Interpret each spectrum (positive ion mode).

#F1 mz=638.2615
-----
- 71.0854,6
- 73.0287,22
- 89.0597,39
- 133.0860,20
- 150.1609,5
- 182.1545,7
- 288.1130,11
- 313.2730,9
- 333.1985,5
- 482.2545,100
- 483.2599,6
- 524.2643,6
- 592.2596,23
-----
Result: Small ions: 133.0860 C6H13O3+, 89.0597 C4H9O2+, 73.0287 C3H5O2+, 71.0854 C5H11+. Possible markers: 133.0860 (polyethylene glycol unit), 89.0597 (polyethylene glycol unit). It comes off at 2.3 min.

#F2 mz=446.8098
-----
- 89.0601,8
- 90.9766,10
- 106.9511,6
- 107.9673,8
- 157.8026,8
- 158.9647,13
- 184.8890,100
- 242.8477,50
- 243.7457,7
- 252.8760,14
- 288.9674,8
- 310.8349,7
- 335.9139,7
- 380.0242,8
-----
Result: Likely inorganic or metal-containing ion. It comes off at 5.8 min.

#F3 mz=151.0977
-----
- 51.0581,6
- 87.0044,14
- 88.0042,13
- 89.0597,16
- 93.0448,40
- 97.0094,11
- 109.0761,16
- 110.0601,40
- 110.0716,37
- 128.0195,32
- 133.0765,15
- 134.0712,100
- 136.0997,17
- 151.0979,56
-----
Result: Precursor loses NH3 to 134.0712. Tentative composition C7H11N4+. This ion alone may not settle the call. It comes off at 5.9 min.

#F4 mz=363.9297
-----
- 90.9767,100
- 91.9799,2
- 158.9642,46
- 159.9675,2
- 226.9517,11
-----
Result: Likely inorganic or metal-containing ion. It comes off at 6.0 min.

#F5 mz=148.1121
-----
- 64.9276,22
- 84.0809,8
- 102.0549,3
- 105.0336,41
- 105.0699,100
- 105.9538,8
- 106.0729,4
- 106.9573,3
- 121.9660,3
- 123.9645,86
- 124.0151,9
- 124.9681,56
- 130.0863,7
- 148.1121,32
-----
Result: Tentative composition C10H14N+. Possibly formed in the source. Much of the strong signal is not assigned to this ion. It comes off at 6.1 min.

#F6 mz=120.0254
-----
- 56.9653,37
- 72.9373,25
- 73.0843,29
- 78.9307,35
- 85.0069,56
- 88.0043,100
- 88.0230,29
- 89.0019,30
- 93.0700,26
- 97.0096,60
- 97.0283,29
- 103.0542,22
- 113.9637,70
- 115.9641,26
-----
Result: Unassigned. It comes off at 6.3 min.

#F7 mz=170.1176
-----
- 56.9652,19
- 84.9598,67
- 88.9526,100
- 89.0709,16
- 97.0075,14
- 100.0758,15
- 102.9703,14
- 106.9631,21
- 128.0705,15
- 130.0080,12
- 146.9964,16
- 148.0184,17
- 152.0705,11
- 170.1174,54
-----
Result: Precursor loses C3H6 to 128.0705. Tentative composition C9H16NO2+. Much of the strong signal is not assigned to this ion. It comes off at 7.9 min.

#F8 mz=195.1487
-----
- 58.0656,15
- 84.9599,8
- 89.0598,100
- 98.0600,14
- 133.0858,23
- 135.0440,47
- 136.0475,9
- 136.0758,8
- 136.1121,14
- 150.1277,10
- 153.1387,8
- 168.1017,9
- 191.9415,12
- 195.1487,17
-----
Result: Precursor loses CH3NO to 150.1277. Tentative composition C11H19N2O+. It comes off at 8.2 min.

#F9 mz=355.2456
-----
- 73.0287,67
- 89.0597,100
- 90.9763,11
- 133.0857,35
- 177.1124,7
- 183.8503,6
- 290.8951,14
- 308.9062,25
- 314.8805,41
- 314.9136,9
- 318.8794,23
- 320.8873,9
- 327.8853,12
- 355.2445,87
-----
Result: Small ions: 89.0597 C4H9O2+, 73.0287 C3H5O2+. Possible markers: 89.0597 (polyethylene glycol unit). It comes off at 9.3 min.

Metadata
Mass spectrometer: Q Exactive
Study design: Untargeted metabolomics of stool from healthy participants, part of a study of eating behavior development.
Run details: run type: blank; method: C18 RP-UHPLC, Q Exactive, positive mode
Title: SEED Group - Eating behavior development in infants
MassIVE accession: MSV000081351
